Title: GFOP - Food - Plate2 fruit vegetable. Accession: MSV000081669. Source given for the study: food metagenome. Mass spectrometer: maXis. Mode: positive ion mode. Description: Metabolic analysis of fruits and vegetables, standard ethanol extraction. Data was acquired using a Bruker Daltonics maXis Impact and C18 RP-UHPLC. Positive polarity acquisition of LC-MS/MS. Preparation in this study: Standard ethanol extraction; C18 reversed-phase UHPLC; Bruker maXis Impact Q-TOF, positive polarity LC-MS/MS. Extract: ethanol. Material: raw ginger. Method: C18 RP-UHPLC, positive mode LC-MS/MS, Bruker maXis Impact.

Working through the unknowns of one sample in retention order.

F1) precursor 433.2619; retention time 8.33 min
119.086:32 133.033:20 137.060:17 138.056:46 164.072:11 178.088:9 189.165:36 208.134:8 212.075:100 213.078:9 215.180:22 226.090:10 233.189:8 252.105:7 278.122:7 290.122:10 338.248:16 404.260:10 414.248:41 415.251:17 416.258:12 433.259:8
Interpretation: Low-mass fragments fit 119.086 C9H11+. No formula scored well. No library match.

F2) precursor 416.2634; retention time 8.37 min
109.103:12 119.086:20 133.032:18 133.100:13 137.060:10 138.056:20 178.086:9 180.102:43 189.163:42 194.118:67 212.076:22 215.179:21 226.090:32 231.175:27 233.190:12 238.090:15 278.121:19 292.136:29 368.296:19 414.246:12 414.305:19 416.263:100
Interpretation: Tentative formulas, best first: C25H38NO2S+ (73% of fragment height). If right, neutral C25H37NO2S, [M+H]+. Assuming C25H38NO2S+: assigned ions: 368.296 C25H38NO+, 292.136 C16H22NO2S+, 278.121 C15H20NO2S+, 238.090 C12H16NO2S+, 233.190 C16H25O+, 231.175 C16H23O+, 226.090 C11H16NO2S+, 194.118 C11H16NO2+, 189.163 C14H21+, 180.102 C10H14NO2+, 178.086 C10H12NO2+, 138.056 C7H8NO2+, 133.032 C5H9O2S+, 119.086 C9H11+. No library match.

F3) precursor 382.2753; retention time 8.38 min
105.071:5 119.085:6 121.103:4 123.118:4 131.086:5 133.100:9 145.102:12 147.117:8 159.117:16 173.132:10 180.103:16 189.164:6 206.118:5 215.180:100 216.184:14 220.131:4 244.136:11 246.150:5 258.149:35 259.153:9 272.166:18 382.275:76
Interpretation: Best ion formula, uncertain: C25H36NO2+. (p = 0.78).
Annotated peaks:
  382.275: C25H36NO2+ (precursor)
  272.166: C17H22NO2+ (C8H14 lost)
  258.149: C16H20NO2+ (C9H16 lost)
  246.150: C15H20NO2+ (C10H16 lost)
  215.180: C16H23+ (C9H13NO2 lost)
  206.118: C12H16NO2+ (C13H20 lost)
  189.164: C14H21+ (C11H15NO2 lost)
  180.103: C10H14NO2+
  159.117: C12H15+
  147.117: C11H15+
  145.102: C11H13+
  131.086: C10H11+
  119.085: C9H11+

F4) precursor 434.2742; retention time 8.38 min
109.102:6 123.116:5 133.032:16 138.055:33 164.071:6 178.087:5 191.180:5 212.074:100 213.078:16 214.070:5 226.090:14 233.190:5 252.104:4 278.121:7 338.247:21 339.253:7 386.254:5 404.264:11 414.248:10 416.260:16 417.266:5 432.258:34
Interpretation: Best ion formula, uncertain: C25H40NO3S+. (p = 0.58).
Annotated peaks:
  404.264: C24H38NO2S+ (CH2O lost)
  386.254: C24H36NOS+ (CH4O2 lost)
  278.121: C15H20NO2S+ (C10H20O lost)
  233.190: C16H25O+
  226.090: C11H16NO2S+
  212.074: C10H14NO2S+
  191.180: C14H23+
  178.087: C10H12NO2+
  164.071: C9H10NO2+
  138.055: C7H8NO2+
  133.032: C5H9O2S+
  109.102: C8H13+

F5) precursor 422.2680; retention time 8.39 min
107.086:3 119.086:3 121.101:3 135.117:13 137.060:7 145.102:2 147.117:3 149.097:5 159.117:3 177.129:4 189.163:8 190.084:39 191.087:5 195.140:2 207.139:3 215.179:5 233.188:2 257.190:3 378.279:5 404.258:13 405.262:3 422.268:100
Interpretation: Best ion formula, uncertain: C25H37NNaO3+. Another ion of the same compound would help confirm this. (p = 0.79).
Annotated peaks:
  422.268: C25H37NNaO3+ (precursor)
  404.258: C25H35NNaO2+ (H2O lost)
  378.279: C24H37NNaO+ (CO2 lost)
  257.190: C18H25O+ (C7H12NNaO2 lost)
  233.188: C14H26NaO+ (C11H11NO2 lost)
  215.179: C16H23+
  207.139: C13H19O2+
  190.084: C9H13NNaO2+
  177.129: C12H17O+
  159.117: C12H15+
  149.097: C10H13O+
  147.117: C11H15+
  145.102: C11H13+
  135.117: C10H15+
  121.101: C9H13+
  119.086: C9H11+
  107.086: C8H11+

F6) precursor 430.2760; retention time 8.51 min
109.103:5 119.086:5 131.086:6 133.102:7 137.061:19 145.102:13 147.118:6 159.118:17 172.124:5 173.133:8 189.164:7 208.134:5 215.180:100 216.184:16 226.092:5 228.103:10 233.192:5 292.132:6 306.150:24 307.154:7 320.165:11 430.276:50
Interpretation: Best ion formula, uncertain: C29H36NO2+. Another ion of the same compound would help confirm this. (p = 0.76).
Annotated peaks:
  430.276: C29H36NO2+ (precursor)
  320.165: C21H22NO2+ (C8H14 lost)
  306.150: C20H20NO2+ (C9H16 lost)
  228.103: C14H14NO2+
  215.180: C16H23+
  208.134: C12H18NO2+
  189.164: C14H21+
  173.133: C13H17+
  159.118: C12H15+
  147.118: C11H15+
  145.102: C11H13+
  133.102: C10H13+
  131.086: C10H11+
  119.086: C9H11+

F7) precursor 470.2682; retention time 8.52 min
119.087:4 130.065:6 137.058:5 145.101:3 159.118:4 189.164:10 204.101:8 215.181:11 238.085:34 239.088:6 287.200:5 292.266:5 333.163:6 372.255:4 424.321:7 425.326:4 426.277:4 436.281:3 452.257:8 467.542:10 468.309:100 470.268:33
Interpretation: Best ion formula, uncertain: C29H37NNaO3+.

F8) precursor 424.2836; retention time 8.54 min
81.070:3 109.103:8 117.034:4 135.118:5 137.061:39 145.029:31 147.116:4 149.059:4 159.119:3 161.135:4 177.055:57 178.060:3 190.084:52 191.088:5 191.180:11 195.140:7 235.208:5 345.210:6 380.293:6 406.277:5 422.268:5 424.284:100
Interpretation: C25H39NNaO3+; most likely C25H39NO3 as [M+Na]+. No structure assigned. Another ion of the same compound would help confirm this. (p = 0.80).
Annotated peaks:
  424.284: C25H39NNaO3+ (precursor)
  380.293: C24H39NNaO+ (CO2 lost)
  191.180: C14H23+
  190.084: C9H13NNaO2+
  177.055: C10H9O3+
  149.059: C9H9O2+
  145.029: C9H5O2+
  117.034: C8H5O+
  81.070: C6H9+

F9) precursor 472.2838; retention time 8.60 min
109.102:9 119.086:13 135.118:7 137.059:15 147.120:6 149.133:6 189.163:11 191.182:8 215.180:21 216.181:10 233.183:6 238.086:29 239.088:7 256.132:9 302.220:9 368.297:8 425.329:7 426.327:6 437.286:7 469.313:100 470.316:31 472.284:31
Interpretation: Best ion formula, uncertain: C29H39NNaO3+. Another ion of the same compound would help confirm this. Much of the strong signal is not assigned to this ion.

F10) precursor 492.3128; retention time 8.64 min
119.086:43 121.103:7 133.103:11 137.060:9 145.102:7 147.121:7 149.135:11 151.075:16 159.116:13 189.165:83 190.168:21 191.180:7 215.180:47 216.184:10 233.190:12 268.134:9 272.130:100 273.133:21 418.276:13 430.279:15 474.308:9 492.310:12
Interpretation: Low-mass fragments fit 145.102 C11H13+, 119.086 C9H11+. No formula scored well. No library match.

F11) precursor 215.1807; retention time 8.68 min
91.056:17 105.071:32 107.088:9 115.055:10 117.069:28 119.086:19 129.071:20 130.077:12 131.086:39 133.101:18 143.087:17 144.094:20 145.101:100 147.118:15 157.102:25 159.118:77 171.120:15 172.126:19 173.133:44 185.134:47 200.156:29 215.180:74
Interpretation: Best ion formula, uncertain: C16H23+. (p = 0.82).
Annotated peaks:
  215.180: C16H23+ (precursor)
  200.156: C15H20+•
  173.133: C13H17+ (C3H6 lost)
  172.126: C13H16+•
  157.102: C12H13+ (C4H10 lost)
  147.118: C11H15+ (C5H8 lost)
  145.101: C11H13+ (C5H10 lost)
  144.094: C11H12+•
  143.087: C11H11+ (C5H12 lost)
  133.101: C10H13+ (C6H10 lost)
  131.086: C10H11+ (C6H12 lost)
  130.077: C10H10+•
  129.071: C10H9+ (C6H14 lost)
  119.086: C9H11+ (C7H12 lost)
  115.055: C9H7+ (C7H16 lost)
  105.071: C8H9+ (C8H14 lost)

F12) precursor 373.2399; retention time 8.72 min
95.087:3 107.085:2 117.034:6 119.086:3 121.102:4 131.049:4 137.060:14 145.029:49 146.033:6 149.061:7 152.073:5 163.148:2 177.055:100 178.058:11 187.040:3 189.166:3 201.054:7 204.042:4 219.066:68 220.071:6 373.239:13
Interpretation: Best ion formula, uncertain: C23H33O4+. (p = 0.78).
Ranked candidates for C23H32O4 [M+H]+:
  0.13 CCCC1(CCCC(=O)CC(=O)C=Cc2ccc(O)c(OC)c2)CCCC1
  0.07 CCCCCCCCCC=CC(=O)CC(=O)C=Cc1ccc(O)c(OC)c1 (in silico)
  0.80 not listed
Annotated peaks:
  373.239: C23H33O4+ (precursor)
  219.066: C12H11O4+ (C11H22 lost)
  177.055: C10H9O3+ (C13H24O lost)
  145.029: C9H5O2+
  121.102: C9H13+
  117.034: C8H5O+

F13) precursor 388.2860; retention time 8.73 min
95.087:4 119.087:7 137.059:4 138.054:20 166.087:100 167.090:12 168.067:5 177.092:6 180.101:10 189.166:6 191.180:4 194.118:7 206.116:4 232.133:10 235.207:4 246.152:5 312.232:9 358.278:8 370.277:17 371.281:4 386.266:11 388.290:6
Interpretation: Best ion formula, uncertain: C24H38NO3+. This spectrum alone may not be enough to confirm it. (p = 0.57).
Annotated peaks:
  388.290: C24H38NO3+ (precursor)
  312.232: C21H30NO+ (C3H8O2 lost)
  232.133: C14H18NO2+ (C10H20O lost)
  194.118: C11H16NO2+ (C13H22O lost)
  177.092: C11H13O2+
  168.067: C8H10NO3+
  166.087: C9H12NO2+
  119.087: C9H11+

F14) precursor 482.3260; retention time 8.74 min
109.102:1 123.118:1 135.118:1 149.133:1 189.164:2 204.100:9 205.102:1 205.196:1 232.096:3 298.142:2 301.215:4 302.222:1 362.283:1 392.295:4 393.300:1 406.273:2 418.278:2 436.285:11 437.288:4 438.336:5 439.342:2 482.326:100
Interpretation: C28H45NNaO4+; most likely C28H45NO4 as [M+Na]+. No structure assigned. (p = 0.84).
Annotated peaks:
  482.326: C28H45NNaO4+ (precursor)
  438.336: C27H45NNaO2+ (CO2 lost)
  436.285: C26H39NNaO3+ (C2H6O lost)
  406.273: C25H37NNaO2+ (C3H8O2 lost)
  362.283: C24H37NNa+ (C4H8O4 lost)
  301.215: C18H30NaO2+ (C10H15NO2 lost)
  298.142: C16H21NNaO3+ (C12H24O lost)
  232.096: C11H15NNaO3+
  205.196: C15H25+
  204.100: C10H15NNaO2+
  189.164: C14H21+
  149.133: C11H17+
  135.118: C10H15+
  123.118: C9H15+
  109.102: C8H13+

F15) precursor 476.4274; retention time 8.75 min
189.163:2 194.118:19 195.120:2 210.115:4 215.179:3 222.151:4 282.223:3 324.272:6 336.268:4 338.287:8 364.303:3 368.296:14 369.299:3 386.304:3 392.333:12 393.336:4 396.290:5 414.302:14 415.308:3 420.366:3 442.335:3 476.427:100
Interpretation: Losses from the precursor: C4H8 to 420.366. No formula scored well. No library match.

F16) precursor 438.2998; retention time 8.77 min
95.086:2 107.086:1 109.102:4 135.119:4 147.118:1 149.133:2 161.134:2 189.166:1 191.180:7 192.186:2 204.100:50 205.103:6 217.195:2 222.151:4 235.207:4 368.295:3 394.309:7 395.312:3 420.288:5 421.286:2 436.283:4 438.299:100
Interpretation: C26H41NNaO3+; most likely C26H41NO3 as [M+Na]+. No structure assigned. Another ion of the same compound would help confirm this. (p = 0.88).
Annotated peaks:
  438.299: C26H41NNaO3+ (precursor)
  420.288: C26H39NNaO2+ (H2O lost)
  394.309: C25H41NNaO+ (CO2 lost)
  235.207: C16H27O+
  217.195: C16H25+
  204.100: C10H15NNaO2+
  191.180: C14H23+
  161.134: C12H17+
  109.102: C8H13+

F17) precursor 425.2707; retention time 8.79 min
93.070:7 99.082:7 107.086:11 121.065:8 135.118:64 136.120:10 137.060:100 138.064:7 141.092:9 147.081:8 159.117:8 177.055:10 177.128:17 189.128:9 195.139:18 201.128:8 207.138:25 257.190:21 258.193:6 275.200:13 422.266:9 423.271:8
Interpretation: C27H37O4+; most likely C27H36O4 as [M+H]+. No structure assigned. (p = 0.81).
Annotated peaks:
  257.190: C18H25O+ (C9H12O3 lost)
  207.138: C13H19O2+
  201.128: C14H17O+
  195.139: C12H19O2+
  189.128: C13H17O+
  177.128: C12H17O+
  177.055: C10H9O3+
  159.117: C12H15+
  147.081: C10H11O+
  141.092: C8H13O2+
  135.118: C10H15+
  121.065: C8H9O+
  107.086: C8H11+
  93.070: C7H9+

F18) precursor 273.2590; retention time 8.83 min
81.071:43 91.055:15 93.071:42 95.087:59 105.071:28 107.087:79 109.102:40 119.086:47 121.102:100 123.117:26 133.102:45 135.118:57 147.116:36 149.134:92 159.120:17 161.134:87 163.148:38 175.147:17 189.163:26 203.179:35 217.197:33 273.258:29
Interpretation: Losses from the precursor: C4H8 to 217.197. Low-mass fragments fit 163.148 C12H19+, 135.118 C10H15+, 133.102 C10H13+, 123.117 C9H15+, 121.102 C9H13+, 119.086 C9H11+, 91.055 C7H7+. No formula scored well. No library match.

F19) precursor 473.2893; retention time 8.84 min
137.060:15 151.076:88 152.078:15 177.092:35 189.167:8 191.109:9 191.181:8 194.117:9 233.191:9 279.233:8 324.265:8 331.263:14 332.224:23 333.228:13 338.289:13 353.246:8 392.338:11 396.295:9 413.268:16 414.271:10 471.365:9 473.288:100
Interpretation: Losses from the precursor: C2H4O2 to 413.268. Low-mass fragments fit 151.076 C9H11O2+. No formula scored well. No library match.

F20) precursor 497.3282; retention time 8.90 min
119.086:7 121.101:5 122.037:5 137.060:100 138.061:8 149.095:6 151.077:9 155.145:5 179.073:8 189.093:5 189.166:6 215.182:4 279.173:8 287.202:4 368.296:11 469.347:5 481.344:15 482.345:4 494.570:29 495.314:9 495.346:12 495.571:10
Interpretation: Best ion formula, uncertain: C31H45O5+. (p = 0.81).
Annotated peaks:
  151.077: C9H11O2+
  121.101: C9H13+
  119.086: C9H11+

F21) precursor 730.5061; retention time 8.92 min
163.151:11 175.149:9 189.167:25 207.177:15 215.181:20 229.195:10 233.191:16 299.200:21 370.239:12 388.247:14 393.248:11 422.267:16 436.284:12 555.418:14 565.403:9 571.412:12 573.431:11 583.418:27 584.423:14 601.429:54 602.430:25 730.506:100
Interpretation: Tentative formulas, best first: C39H73NO9P+ (85% of fragment height). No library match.

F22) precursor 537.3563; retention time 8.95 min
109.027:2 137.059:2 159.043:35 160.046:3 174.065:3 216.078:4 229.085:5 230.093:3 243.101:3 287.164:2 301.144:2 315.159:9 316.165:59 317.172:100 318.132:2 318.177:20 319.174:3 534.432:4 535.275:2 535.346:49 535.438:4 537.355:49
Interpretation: Best ion formula, uncertain: C32H50NaO5+. (p = 0.75).
Annotated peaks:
  537.355: C32H50NaO5+ (precursor)
  317.172: C17H26NaO4+
  316.165: C17H25NaO4+•
  315.159: C19H23O4+
  229.085: C12H14NaO3+
  159.043: C8H8NaO2+
